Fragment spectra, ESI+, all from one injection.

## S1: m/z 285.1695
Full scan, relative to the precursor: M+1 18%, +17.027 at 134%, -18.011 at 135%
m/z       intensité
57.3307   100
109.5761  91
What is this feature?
Ion formula probably C15H25O5+. This ion alone may not settle the call. Much of the strong signal is not assigned to this ion. tR 925 s. CE 30.

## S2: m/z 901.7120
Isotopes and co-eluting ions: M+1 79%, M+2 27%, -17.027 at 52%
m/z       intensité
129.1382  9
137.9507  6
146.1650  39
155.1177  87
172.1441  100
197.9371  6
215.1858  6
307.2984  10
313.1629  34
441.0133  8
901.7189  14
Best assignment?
By mass alone: 172.1441 C8H18N3O+, 155.1177 C8H15N2O+, 146.1650 C7H20N3+, 129.1382 C7H17N2+. tR 926 s. CE 30.

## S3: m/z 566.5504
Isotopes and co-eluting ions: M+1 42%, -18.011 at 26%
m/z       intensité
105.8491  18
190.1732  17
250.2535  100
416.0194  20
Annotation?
Ion formula C36H72NO3+; adduct and structure open. tR 927 s. CE 30.

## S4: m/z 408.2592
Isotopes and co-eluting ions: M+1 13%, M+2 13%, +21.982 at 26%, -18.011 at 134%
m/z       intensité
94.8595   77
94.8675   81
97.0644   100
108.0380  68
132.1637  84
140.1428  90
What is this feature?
Ion formula probably C19H38NO8+. A better scan would help confirm this. Much of the strong signal is not assigned to this ion. tR 927 s. CE 30.

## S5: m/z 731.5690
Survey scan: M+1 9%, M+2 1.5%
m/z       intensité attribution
81.0699   17        C6H9+
82.0732   7
83.0855   17        C6H11+
85.1013   6         C6H13+
95.0855   18        C7H11+
97.1011   14        C7H13+
109.1012  10        C8H13+
121.1012  9         C9H13+
135.1174  6         C10H15+
295.3192  10
296.3246  6
307.3001  5
337.2732  50        C21H37O3+
338.2773  100
339.2799  93
340.2839  31
392.2941  9         C27H38NO+
393.2944  20
394.2962  20        C26H38N2O+•
395.2972  7
590.5565  13
591.5344  36        C38H71O4+ (C2H9N2O3P lost)
What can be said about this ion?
Ion formula probably C40H80N2O7P+. tR 928 s. CE 30.

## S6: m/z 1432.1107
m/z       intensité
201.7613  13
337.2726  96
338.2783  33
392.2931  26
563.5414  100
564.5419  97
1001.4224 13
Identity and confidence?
Ion formula probably C80H157N2O14P2+. This ion alone may not settle the call. Much of the strong signal is not assigned to this ion. tR 928 s. CE 30.

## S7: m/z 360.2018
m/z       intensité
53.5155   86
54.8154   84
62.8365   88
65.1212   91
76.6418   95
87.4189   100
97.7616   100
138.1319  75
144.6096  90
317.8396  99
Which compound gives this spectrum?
Ion formula probably C17H30NO7+. This ion alone may not settle the call. Much of the strong signal is not assigned to this ion. The spectrum may be mixed. tR 928 s. CE 30.

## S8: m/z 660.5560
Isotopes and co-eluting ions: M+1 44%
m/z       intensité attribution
109.1014  68        C8H13+
113.4236  50
224.5906  54
339.2909  100       C24H37N+•
412.7010  55
Best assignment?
Ion formula probably C41H74NO5+. tR 929 s. CE 30.

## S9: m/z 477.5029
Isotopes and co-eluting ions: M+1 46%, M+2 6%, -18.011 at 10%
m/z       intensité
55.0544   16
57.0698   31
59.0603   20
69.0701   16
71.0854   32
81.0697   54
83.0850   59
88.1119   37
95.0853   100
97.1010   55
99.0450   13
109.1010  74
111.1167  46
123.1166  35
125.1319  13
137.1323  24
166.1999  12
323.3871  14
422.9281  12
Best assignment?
By mass alone: 137.1323 C10H17+, 125.1319 C9H17+, 123.1166 C9H15+, 111.1167 C8H15+, 109.1010 C8H13+, 97.1010 C7H13+, 95.0853 C7H11+, 88.1119 C5H14N+, 83.0850 C6H11+, 81.0697 C6H9+, 71.0854 C5H11+, 69.0701 C5H9+, 59.0603 C2H7N2+, 57.0698 C4H9+, 55.0544 C4H7+. tR 929 s. CE 30.

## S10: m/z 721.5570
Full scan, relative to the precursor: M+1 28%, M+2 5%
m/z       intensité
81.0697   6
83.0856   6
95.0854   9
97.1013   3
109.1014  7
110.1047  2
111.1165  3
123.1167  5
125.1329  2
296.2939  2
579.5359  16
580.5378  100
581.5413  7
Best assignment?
Ion formula C39H79NO8P+; adduct and structure open. The selected precursor is its M+1 isotope peak. tR 929 s. CE 30.

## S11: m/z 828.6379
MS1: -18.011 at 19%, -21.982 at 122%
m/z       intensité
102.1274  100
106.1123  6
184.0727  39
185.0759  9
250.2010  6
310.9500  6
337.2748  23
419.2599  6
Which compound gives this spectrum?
Ion formula probably C47H89NO8P+. tR 929 s. CE 30.

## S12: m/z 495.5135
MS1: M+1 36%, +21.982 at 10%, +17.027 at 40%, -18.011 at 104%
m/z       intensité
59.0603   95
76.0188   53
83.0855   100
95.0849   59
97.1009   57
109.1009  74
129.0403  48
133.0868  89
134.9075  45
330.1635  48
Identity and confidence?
Ion formula probably C33H67O2+. Much of the strong signal is not assigned to this ion. tR 929 s. CE 30.

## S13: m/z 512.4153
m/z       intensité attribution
59.0601   29
83.0855   44        C6H11+
89.0331   32
89.0596   100       C4H9O2+
116.9358  26
122.8425  30
133.0861  95        C6H13O3+
229.7379  33
256.2660  37
327.1991  52
What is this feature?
C26H58NO8+; most likely C26H54O8 as [M+NH4]+. No structure assigned. The spectrum may be mixed. tR 930 s. CE 30.
Structure candidates for C26H54O8 [M+NH4]+, most likely first: Dodecylheptaglycol, CCCCCCCCCCCCOCCOCCOCCOCCOCCOCCOCCO, p=34% | CCCCCCOCCOCCOCCOCCOCCOCCOCCOCCCCCC, p=4% | none of these, p=62%

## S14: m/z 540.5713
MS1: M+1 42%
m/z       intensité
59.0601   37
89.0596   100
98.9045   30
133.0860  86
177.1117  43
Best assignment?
Ion formula probably C35H74NO2+. Much of the strong signal is not assigned to this ion. tR 930 s. CE 30.

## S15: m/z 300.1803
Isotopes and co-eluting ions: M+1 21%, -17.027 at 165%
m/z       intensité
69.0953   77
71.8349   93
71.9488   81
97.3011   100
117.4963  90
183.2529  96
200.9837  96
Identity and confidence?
Ion formula probably C15H26NO5+. Much of the strong signal is not assigned to this ion. tR 930 s. CE 30.

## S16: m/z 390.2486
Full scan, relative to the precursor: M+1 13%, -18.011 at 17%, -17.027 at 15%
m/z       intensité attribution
52.9022   5
57.0698   7         C4H9+
71.0855   15        C5H11+
88.1122   7         C5H14N+
149.0230  100       C8H5O3+
167.0340  10        C8H7O4+
371.1448  6
387.6863  6
Annotation?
Ion formula probably C19H36NO7+. This ion alone may not settle the call. tR 931 s. CE 30.

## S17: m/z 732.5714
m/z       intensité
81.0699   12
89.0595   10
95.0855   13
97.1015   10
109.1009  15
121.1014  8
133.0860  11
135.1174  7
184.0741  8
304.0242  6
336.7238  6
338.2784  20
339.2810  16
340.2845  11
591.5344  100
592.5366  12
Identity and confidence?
By mass alone: 133.0860 C6H13O3+, 121.1014 C9H13+, 109.1009 C8H13+, 95.0855 C7H11+, 89.0595 C4H9O2+, 81.0699 C6H9+. The spectrum may be mixed. tR 931 s. CE 30.

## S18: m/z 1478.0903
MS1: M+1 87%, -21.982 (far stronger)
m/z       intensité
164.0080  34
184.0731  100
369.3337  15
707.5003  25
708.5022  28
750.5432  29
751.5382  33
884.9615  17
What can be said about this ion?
Ion formula probably C82H156N2NaO14P2+. This ion alone may not settle the call. tR 931 s. CE 30.

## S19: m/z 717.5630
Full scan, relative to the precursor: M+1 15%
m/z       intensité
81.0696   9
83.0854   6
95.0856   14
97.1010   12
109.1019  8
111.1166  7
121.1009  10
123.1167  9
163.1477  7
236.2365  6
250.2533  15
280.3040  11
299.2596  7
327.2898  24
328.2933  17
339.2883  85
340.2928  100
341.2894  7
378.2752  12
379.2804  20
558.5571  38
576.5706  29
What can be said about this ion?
Ion formula C40H79NO7P+; adduct and structure open. The selected precursor is its M+1 isotope peak. tR 933 s. CE 30.

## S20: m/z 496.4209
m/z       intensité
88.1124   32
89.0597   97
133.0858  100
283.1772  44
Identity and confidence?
Ion formula probably C26H58NO7+. The spectrum may be mixed. tR 933 s. CE 30.

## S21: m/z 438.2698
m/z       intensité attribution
89.0431   30
89.0598   100       C4H9O2+
119.0854  30        C9H11+
133.0860  65        C6H13O3+
151.0967  35        C6H15O4+
323.3227  32
What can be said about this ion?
Ion formula probably C20H40NO9+. The call may need more than this one scan. The spectrum may be mixed. tR 933 s. CE 30.

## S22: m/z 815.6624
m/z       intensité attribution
86.0962   3
184.0733  100       C5H15NO4P+
185.0765  11
Best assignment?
A weak lead: PC O-38:3, C46H88NO7P, [M+NH4]+. The spectrum may be mixed. tR 934 s. CE 30.

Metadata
Species: Caenorhabditis elegans
MS platform: Thermo Orbitrap ID-X Tribrid
Study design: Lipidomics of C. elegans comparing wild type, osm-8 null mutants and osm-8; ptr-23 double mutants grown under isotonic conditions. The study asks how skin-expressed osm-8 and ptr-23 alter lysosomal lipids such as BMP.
Run details: method: positive mode lipidomics, C18; medium: NGM plates with OP50, 51 mM NaCl; time: day 1 adult; material: whole worms (day 1 adults); genotype: wild type
Study: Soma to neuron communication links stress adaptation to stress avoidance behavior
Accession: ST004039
